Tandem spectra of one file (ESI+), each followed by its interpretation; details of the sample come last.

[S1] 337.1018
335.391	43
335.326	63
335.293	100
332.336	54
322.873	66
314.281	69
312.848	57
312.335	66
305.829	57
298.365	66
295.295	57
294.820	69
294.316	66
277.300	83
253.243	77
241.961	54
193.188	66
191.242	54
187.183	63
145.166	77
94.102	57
Best ion formula, uncertain: C18H18NaO5+. This ion alone may not settle the call. Retention 7.7 min.

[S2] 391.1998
388.387	4
377.312	4
353.214	4
346.309	4
333.114	4
292.682	4
279.108	4
275.239	4
273.185	4
271.236	4
261.107	4
253.049	7
252.049	12
251.046	100	C12H12O4P+
239.088	4
237.219	4	C16H29O+
233.033	4	C12H10O3P+
232.054	5
195.119	7
175.011	13
153.069	4	C12H9+
152.062	6
149.127	4
145.100	4
139.073	4
107.083	4
106.063	5
94.981	4
Likely Isodecyl diphenyl phosphate, CC(C)CCCCCCCOP(=O)(Oc1ccccc1)Oc1ccccc1 or a close isomer (C22H31O4P, [M+H]+). (p = 0.75). Retention 7.5 min.
Possible structures for C22H31O4P [M+H]+ (probability): Isodecyl diphenyl phosphate, CC(C)CCCCCCCOP(=O)(Oc1ccccc1)Oc1ccccc1 43%; decyl diphenyl phosphate, CCCCCCCCCCOP(=O)(Oc1ccccc1)Oc1ccccc1 14%; 3,7-dimethyloctyl diphenyl phosphate, CC(C)CCCC(C)CCOP(=O)(Oc1ccccc1)Oc1ccccc1 5%; diphenyl 2-propylheptyl phosphate, CCCCCC(CCC)COP(=O)(Oc1ccccc1)Oc1ccccc1 3%; other 35%

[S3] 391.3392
391.342	100	precursor
356.183	7
353.228	7
295.259	8	C19H35O2+ (C3H12O3 lost)
251.111	9
251.047	12
241.256	7
233.040	6
215.139	7
209.001	6
198.234	13
197.226	8	C14H29+
197.129	12
195.123	100	C8H19O5+
179.117	7
177.162	6	C13H21+
177.110	22
175.140	8
168.052	7
151.099	12
141.166	6
135.108	6
133.085	27
129.965	8
125.078	8
118.081	7
117.091	6	C6H13O2+
108.073	7
Likely formula C22H46O5 ([M+H]+, ion C22H47O5+). (p = 0.75). Retention 7.4 min.
Possible structures for C22H46O5 [M+H]+ (probability): 2-[2-[2-(2-tetradecoxyethoxy)ethoxy]ethoxy]ethanol, CCCCCCCCCCCCCCOCCOCCOCCOCCO 38%; 2-[2-[2-(2-tetradecan-6-yloxyethoxy)ethoxy]ethoxy]ethanol, CCCCCCCCC(CCCCC)OCCOCCOCCOCCO 6%; 2-[2-[2-(2-tetradecan-7-yloxyethoxy)ethoxy]ethoxy]ethanol, CCCCCCCC(CCCCCC)OCCOCCOCCOCCO 5%; other 51%

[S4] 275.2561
275.257	18	precursor
258.249	18
257.247	100	C16H33O2+ (H2O lost)
237.223	4
233.076	3
219.213	4
199.975	3
173.156	4
159.141	4
145.121	5	C8H17O2+
131.105	4
117.089	5	C6H13O2+
115.072	5
103.075	3
Likely formula C16H34O3 ([M+H]+, ion C16H35O3+). (p = 0.70). Retention 7.6 min.

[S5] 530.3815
530.380	17	precursor
514.363	26
513.359	45	C32H49O5+ (NH3 lost)
509.331	13
496.361	13
495.352	17
493.337	21
455.342	18
454.339	31
453.334	100	C30H45O3+ (C2H7NO2 lost)
435.323	28	C30H43O2+ (C2H9NO3 lost)
375.302	17
285.244	17
263.161	36	C16H23O3+
227.127	24	C12H19O4+
203.139	15
191.178	26	C14H23+
186.139	13
185.131	36	C14H17+
163.150	13
161.131	20	C12H17+
159.121	18
148.122	13
145.101	12	C11H13+
135.118	13	C10H15+
133.099	18	C10H13+
119.085	19	C9H11+
105.069	19	C8H9+
Best ion formula, uncertain: C32H52NO5+. (p = 0.68). Retention 7.6 min.

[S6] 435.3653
435.367	62	precursor
433.207	9
421.351	8	C23H49O6+ (CH2 lost)
397.197	8
391.335	15	C22H47O5+ (C2H4O lost)
377.227	10
337.092	9
335.229	9
329.299	18	C20H41O3+
285.278	26	C18H37O2+
245.135	8
241.252	12	C16H33O+
239.148	71	C10H23O6+
215.135	9
198.230	8
191.101	11
187.147	8	C14H19+
177.111	19
141.161	8	C10H21+
135.098	9
134.095	9
133.087	100
117.091	16	C6H13O2+
117.071	11
115.074	8	C6H11O2+
106.073	8
97.102	7	C7H13+
95.088	7
Likely formula C24H50O6 ([M+H]+, ion C24H51O6+). (p = 0.75). Retention 7.4 min.
Possible structures for C24H50O6 [M+H]+ (probability): CCCCCCCCCCCCCCOCCOCCOCCOCCOCCO 43%; CCCCCCCCOCCOCCOCCOCCOCCOCCCCCC 9%; other 48%

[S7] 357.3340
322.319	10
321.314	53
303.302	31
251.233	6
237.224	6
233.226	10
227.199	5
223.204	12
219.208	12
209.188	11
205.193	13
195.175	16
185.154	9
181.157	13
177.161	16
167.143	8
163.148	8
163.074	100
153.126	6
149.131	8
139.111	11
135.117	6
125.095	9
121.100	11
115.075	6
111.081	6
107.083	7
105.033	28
Likely formula C22H44O3 ([M+H]+, ion C22H45O3+). Retention 7.6 min.

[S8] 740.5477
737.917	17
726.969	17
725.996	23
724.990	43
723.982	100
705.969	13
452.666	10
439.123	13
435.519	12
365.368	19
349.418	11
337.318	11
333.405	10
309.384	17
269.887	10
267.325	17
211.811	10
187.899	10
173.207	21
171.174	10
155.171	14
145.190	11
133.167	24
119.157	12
Ion formula C38H78NO12+; adduct and structure open. A better scan would help confirm this. Retention 7.7 min.

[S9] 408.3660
393.345	3
392.344	22
391.340	100	C22H47O5+ (NH3 lost)
285.278	4
195.122	30	C8H19O5+
177.111	8
133.085	16
Tentatively 2-[2-[2-(2-tetradecoxyethoxy)ethoxy]ethoxy]ethanol, CCCCCCCCCCCCCCOCCOCCOCCOCCO or a related isomer (C22H46O5, [M+NH4]+). Likely class: Organooxygen compounds. (p = 0.62). Retention 7.4 min.
Possible structures for C22H46O5 [M+NH4]+ (probability): 2-[2-[2-(2-tetradecoxyethoxy)ethoxy]ethoxy]ethanol, CCCCCCCCCCCCCCOCCOCCOCCOCCO 62%; other 38%

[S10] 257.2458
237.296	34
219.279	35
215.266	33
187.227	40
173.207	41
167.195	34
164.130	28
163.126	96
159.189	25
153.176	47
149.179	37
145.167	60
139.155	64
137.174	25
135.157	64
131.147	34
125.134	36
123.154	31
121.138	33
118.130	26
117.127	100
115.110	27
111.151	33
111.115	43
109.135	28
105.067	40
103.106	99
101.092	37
Best ion formula, uncertain: C16H33O2+. A better scan would help confirm this. Much of the strong signal is not assigned to this ion. Retention 7.7 min.

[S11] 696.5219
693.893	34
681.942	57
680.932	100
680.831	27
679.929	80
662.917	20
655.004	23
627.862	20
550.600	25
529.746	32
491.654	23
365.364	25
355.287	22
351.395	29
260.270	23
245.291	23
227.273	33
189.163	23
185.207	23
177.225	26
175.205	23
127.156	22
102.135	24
Ion formula C36H74NO11+; adduct and structure open. A better scan would help confirm this. Retention 7.7 min.

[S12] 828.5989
828.606	100	precursor
826.574	4
825.525	4
825.443	3
813.563	4
812.573	8	C41H82NO14+ (CH4 lost)
811.575	16	C42H83O14+ (NH3 lost)
618.310	3
485.379	3
441.365	4	C30H49O2+
365.133	5
353.299	4
335.294	4
310.281	20
309.278	99	C20H37O2+
283.172	4	C12H27O7+
263.232	4
173.150	4
155.127	5
153.094	3
135.115	7	C10H15+
133.086	4
119.086	5	C9H11+
99.042	3
Tentatively CCCCCCCCC=CCCCCCCCC(=O)OCCOCCOCCOCCOCCOCCOCCOCCOCCOCCOCCOCCO or a related isomer (C42H82O14, [M+NH4]+). A better scan would help confirm this. (p = 0.51). Retention 7.6 min.
Possible structures for C42H82O14 [M+NH4]+ (probability): CCCCCCCCC=CCCCCCCCC(=O)OCCOCCOCCOCCOCCOCCOCCOCCOCCOCCOCCOCCO 51%; CCCCCCCCC=CCCCCCCCC(=O)C(O)COCCOCCOCCOCCOCCOCCOCCOCCOCCOCCOCCO 4%; other 45%

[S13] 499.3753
499.378	100	precursor
496.333	16
462.362	10
440.364	20
439.356	43	C30H47O2+ (C2H4O2 lost)
379.335	18	C28H43+
371.082	9
341.302	12	C21H41O3+
337.109	15
326.275	16
311.253	12	C19H35O3+
261.108	29	C15H17O4+
249.181	28	C16H25O2+
233.221	11
229.192	10	C17H25+
205.190	9
203.179	13	C15H23+
192.186	11
191.181	25
189.162	34	C14H21+
175.148	15	C13H19+
173.132	15	C13H17+
167.108	9	C10H15O2+
159.115	8	C12H15+
139.152	9
121.102	14
107.086	11	C8H11+
105.069	8	C8H9+
Best ion formula, uncertain: C32H51O4+. A better scan would help confirm this. (p = 0.85). Retention 7.5 min.

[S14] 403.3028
401.421	11
400.421	7
386.331	5
383.409	10
382.397	8
368.303	4
365.128	5
360.338	5
319.284	4	C18H39O4+ (C4H4O2 lost)
303.079	5
276.289	4
273.889	5
264.136	5
259.164	4
254.135	6
253.904	5
234.950	5
213.213	4
201.093	6
172.140	16
172.024	4
171.138	100	C10H19O2+
170.858	5
163.078	11
127.107	5
105.034	5	C7H5O+
101.062	10
95.047	5
Tentatively Triethylene glycol bis(2-ethylhexanoate), CCCCC(CC)C(=O)OCCOCCOCCOC(=O)C(CC)CCCC or a related isomer (C22H42O6, [M+H]+). (p = 0.58). Retention 7.4 min.
Possible structures for C22H42O6 [M+H]+ (probability): Triethylene glycol bis(2-ethylhexanoate), CCCCC(CC)C(=O)OCCOCCOCCOC(=O)C(CC)CCCC 15%; other 85%

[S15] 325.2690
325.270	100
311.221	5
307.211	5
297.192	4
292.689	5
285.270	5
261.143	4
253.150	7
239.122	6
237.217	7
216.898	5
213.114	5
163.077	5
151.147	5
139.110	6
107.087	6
Best ion formula, uncertain: C18H38NaO3+. This ion alone may not settle the call. Retention 7.4 min.

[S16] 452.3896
452.393	14	precursor
437.366	11
436.370	42
435.365	100	C24H51O6+ (NH3 lost)
413.261	10
413.183	11
407.337	10	C22H47O6+ (C2H7N lost)
405.217	9
396.365	10
393.213	7
369.184	8
365.137	10
360.956	8
329.305	10
285.278	12
275.275	8
241.253	7	C16H33O+
239.149	39	C10H23O6+
236.164	7
209.119	7
197.229	7
191.178	7	C14H23+
177.108	11
151.071	8
138.014	7
133.084	32
125.060	9	C7H9O2+
111.118	7	C8H15+
Likely formula C24H50O6 ([M+NH4]+, ion C24H54NO6+). A better scan would help confirm this. (p = 0.92). Retention 7.4 min.
Possible structures for C24H50O6 [M+NH4]+ (probability): CCCCCCCCCCCCCCOCCOCCOCCOCCOCCO 47%; other 53%

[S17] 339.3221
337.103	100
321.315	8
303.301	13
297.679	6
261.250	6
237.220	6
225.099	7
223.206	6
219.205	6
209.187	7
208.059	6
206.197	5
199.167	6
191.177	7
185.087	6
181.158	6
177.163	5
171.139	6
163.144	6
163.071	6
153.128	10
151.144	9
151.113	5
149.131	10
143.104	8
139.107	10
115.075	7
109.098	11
Best ion formula, uncertain: C22H43O2+. A better scan would help confirm this. Much of the strong signal is not assigned to this ion. Retention 7.6 min.

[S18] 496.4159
496.418	49	precursor
494.304	6
481.409	8
480.398	35
479.393	100	C26H55O7+ (NH3 lost)
461.360	6
443.347	7
437.336	8
435.356	7
414.323	10
413.322	10
366.203	5
337.103	6
329.298	8
286.286	6
285.272	10
284.176	10
283.171	36	C12H27O7+
262.113	6
261.104	5
253.216	6	C16H29O2+
247.170	8	C16H23O2+
227.129	7
221.137	7
209.150	7	C13H21O2+
191.102	6
187.148	8	C14H19+
177.110	24
Likely formula C26H54O7 ([M+NH4]+, ion C26H58NO7+). A better scan would help confirm this. (p = 0.92). Retention 7.4 min.
Possible structures for C26H54O7 [M+NH4]+ (probability): 3,6,9,12,15,18-Hexaoxadotriacontan-1-ol, CCCCCCCCCCCCCCOCCOCCOCCOCCOCCOCCO 47%; other 53%

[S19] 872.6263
872.629	88	precursor
870.516	6
869.506	6
856.607	6
855.610	6
595.331	4
559.397	4
533.326	5
523.363	4
521.345	6
486.380	4
453.335	6
414.357	4	C24H48NO4+
401.300	4	C26H41O3+
399.244	4
366.137	4	C14H24NO10+
365.131	12
344.160	4	C23H22NO2+
339.326	6	C22H43O2+
310.281	14
309.277	100	C20H37O2+
299.242	4
295.235	4
245.153	6	C16H21O2+
227.122	4
211.099	5
163.076	13	C10H11O2+
135.116	4	C10H15+
Likely formula C44H86O15 ([M+NH4]+, ion C44H90NO15+). A better scan would help confirm this. (p = 0.75). Retention 7.6 min.
Possible structures for C44H86O15 [M+NH4]+ (probability): CCCCCCCCC=CCCCCCCCC(=O)OCCOCCOCCOCCOCCOCCOCCOCCOCCOCCOCCOCCOCCO (in silico) 14%; other 86%

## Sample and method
Sample origin: Homo sapiens
Instrument: maXis
Preparation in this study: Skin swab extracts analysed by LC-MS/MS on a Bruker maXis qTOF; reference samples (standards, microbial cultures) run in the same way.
This injection: material: skin swab
Title: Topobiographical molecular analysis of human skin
